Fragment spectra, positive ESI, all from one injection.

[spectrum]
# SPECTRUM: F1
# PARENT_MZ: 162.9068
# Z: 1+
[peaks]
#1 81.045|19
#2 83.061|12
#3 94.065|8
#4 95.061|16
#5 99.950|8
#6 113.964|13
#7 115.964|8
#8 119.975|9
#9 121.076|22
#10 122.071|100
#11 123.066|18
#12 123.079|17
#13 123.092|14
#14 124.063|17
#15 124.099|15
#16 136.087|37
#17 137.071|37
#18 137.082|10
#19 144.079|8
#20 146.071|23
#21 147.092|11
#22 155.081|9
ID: Likely inorganic or metal-containing ion. This scan alone may not settle the call. Estimated probability 0.78. Retention time: 495 s.

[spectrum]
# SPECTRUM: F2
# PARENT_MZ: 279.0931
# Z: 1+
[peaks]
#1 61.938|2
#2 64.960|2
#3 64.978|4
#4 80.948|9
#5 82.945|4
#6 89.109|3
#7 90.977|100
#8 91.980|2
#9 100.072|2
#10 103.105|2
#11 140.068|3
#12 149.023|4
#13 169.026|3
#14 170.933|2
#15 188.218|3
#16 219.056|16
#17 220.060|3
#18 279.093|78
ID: Composition C18H16OP+; not identified further. This scan alone may not settle the call. Much of the strong signal is not assigned to this ion. Retention time: 495 s.

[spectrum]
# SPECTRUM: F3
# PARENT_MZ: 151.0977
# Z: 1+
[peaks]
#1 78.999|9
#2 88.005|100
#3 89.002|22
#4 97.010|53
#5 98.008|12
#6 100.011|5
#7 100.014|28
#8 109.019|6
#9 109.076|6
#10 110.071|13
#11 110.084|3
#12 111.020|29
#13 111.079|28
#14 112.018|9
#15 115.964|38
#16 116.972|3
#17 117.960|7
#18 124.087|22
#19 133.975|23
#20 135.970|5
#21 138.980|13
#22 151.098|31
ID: Composition C7H11N4+; not identified further. This scan alone may not settle the call. Much of the strong signal is not assigned to this ion. Retention time: 494 s.

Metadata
Organism: Homo sapiens
MS platform: Q Exactive
Sample metadata: material: blood plasma
Dataset: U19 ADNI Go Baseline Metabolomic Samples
